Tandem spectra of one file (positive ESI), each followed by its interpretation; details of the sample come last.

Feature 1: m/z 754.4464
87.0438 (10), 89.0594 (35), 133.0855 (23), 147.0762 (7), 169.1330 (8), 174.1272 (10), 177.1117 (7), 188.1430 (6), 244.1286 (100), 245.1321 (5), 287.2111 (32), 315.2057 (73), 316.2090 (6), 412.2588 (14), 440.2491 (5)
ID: Small ions: 174.1272 C12H16N+, 169.1330 C9H17N2O+, 147.0762 C5H11N2O3+, 133.0855 C6H13O3+, 89.0594 C4H9O2+, 87.0438 C4H7O2+. Possible markers: 133.0855 (polyethylene glycol unit), 89.0594 (polyethylene glycol unit). No confident formula. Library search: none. Observed at 1363 s.

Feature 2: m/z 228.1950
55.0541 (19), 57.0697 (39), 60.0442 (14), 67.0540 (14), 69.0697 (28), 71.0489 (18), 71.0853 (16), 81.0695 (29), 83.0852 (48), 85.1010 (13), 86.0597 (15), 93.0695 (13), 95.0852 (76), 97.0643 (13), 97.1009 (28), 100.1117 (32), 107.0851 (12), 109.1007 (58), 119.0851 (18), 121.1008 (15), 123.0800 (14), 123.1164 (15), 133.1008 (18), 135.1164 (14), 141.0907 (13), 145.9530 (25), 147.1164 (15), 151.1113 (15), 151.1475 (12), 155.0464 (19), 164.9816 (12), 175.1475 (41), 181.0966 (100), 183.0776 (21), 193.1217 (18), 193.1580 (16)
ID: Ion formula C13H26NO2+; adduct and structure open. Confidence 1.00. Observed at 1367 s.
Peaks:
193.1580 C13H21O+ loss of H2O + NH3
175.1475 C13H19+ loss of 2 H2O + NH3
151.1475 C11H19+ loss of C2H7NO2
151.1113 C10H15O+ loss of C3H11NO
147.1164 C11H15+ loss of C2H11NO2
141.0907 C8H13O2+ loss of C5H13N
135.1164 C10H15+ loss of C3H11NO2
133.1008 C10H13+ loss of C3H13NO2
123.1164 C9H15+
123.0800 C8H11O+
121.1008 C9H13+
119.0851 C9H11+
109.1007 C8H13+
107.0851 C8H11+
97.1009 C7H13+
97.0643 C6H9O+
95.0852 C7H11+
93.0695 C7H9+
85.1010 C6H13+
83.0852 C6H11+
81.0695 C6H9+
71.0853 C5H11+
71.0489 C4H7O+
69.0697 C5H9+
67.0540 C5H7+
57.0697 C4H9+
55.0541 C4H7+

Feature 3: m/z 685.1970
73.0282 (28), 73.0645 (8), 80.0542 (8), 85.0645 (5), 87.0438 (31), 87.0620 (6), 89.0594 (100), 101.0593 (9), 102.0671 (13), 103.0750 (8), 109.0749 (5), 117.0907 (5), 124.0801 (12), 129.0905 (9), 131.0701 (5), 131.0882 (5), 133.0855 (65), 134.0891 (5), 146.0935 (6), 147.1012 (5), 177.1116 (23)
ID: Small ions: 147.1012 C7H15O3+, 133.0855 C6H13O3+, 131.0701 C6H11O3+, 129.0905 C7H13O2+, 117.0907 C6H13O2+, 103.0750 C5H11O2+, 101.0593 C5H9O2+, 89.0594 C4H9O2+, 87.0438 C4H7O2+, 85.0645 C5H9O+, 73.0645 C4H9O+, 73.0282 C3H5O2+. Possible markers: 133.0855 (polyethylene glycol unit), 89.0594 (polyethylene glycol unit). No confident formula. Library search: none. Observed at 1367 s.

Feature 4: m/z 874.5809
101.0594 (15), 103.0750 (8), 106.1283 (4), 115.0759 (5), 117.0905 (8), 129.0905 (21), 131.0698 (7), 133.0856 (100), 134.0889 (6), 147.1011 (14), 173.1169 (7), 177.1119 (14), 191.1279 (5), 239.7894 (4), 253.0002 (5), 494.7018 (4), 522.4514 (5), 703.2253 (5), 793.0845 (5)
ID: Small ions: 173.1169 C9H17O3+, 147.1011 C7H15O3+, 133.0856 C6H13O3+, 131.0698 C6H11O3+, 129.0905 C7H13O2+, 117.0905 C6H13O2+, 103.0750 C5H11O2+, 101.0594 C5H9O2+. Possible markers: 133.0856 (polyethylene glycol unit). No confident formula. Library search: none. Observed at 1362 s.

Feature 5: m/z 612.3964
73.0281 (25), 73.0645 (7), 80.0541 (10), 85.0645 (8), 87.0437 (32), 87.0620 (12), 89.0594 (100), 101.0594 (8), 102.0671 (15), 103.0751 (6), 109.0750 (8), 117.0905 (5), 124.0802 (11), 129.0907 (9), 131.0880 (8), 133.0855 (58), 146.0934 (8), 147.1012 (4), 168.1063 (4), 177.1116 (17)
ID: Small ions: 133.0855 C6H13O3+, 129.0907 C7H13O2+, 103.0751 C5H11O2+, 101.0594 C5H9O2+, 89.0594 C4H9O2+, 87.0437 C4H7O2+, 85.0645 C5H9O+, 73.0645 C4H9O+, 73.0281 C3H5O2+. Possible markers: 133.0855 (polyethylene glycol unit), 89.0594 (polyethylene glycol unit). No confident formula. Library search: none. Observed at 1361 s.

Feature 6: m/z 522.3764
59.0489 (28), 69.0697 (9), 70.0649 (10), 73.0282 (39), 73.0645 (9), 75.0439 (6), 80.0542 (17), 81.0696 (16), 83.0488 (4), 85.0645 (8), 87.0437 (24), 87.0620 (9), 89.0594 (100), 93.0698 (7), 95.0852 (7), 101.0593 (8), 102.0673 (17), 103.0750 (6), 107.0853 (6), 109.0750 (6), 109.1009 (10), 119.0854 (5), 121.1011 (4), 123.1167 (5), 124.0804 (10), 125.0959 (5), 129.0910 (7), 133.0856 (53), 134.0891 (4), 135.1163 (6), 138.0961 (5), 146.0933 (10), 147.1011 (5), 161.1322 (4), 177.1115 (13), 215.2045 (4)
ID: Formula candidates: C30H52NO6+ 0.70. Under C30H52NO6+: assigned ions: 161.1322 C12H17+, 147.1011 C7H15O3+, 135.1163 C10H15+, 129.0910 C7H13O2+, 125.0959 C8H13O+, 123.1167 C9H15+, 121.1011 C9H13+, 119.0854 C9H11+, 109.1009 C8H13+, 107.0853 C8H11+, 103.0750 C5H11O2+, 101.0593 C5H9O2+, 95.0852 C7H11+, 93.0698 C7H9+, 87.0437 C4H7O2+, 85.0645 C5H9O+, 83.0488 C5H7O+, 81.0696 C6H9+, 75.0439 C3H7O2+, 73.0645 C4H9O+, 73.0282 C3H5O2+, 70.0649 C4H8N+, 69.0697 C5H9+, 59.0489 C3H7O+. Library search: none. Observed at 1365 s.

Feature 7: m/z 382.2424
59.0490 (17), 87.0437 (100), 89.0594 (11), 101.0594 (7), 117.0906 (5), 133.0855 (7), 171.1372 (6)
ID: Formula candidates: C17H36NO8+ 0.53. Top candidate: [M+NH4]+ of C17H32O8. Under C17H36NO8+: fragments: 171.1372 C10H19O2+, 133.0855 C6H13O3+, 117.0906 C6H13O2+, 101.0594 C5H9O2+, 89.0594 C4H9O2+, 87.0437 C4H7O2+, 59.0490 C3H7O+. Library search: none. Observed at 1362 s.

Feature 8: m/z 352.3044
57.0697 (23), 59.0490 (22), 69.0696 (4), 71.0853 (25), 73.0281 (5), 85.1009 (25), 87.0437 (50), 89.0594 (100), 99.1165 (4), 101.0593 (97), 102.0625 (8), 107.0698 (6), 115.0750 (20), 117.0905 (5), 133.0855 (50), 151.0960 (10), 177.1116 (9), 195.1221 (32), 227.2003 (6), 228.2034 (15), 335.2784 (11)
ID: [M+NH4]+ of C18H38O5; a weak lead is 2-[2-[2-(2-decoxyethoxy)ethoxy]ethoxy]ethanol, CCCCCCCCCCOCCOCCOCCOCCO or something close to it. Class: Organooxygen compounds. Confidence 0.51. Observed at 1365 s.
Peaks:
335.2784 C18H39O5+ loss of NH3
195.1221 C8H19O5+
151.0960 C6H15O4+
117.0905 C6H13O2+
115.0750 C6H11O2+
107.0698 C4H11O3+
101.0593 C5H9O2+
99.1165 C7H15+
87.0437 C4H7O2+
85.1009 C6H13+
73.0281 C3H5O2+
71.0853 C5H11+
69.0696 C5H9+
59.0490 C3H7O+
57.0697 C4H9+

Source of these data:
Sample origin: Archangium primigenium
MS platform: Orbitrap Fusion
Method: Orbitrap Fusion
Dataset: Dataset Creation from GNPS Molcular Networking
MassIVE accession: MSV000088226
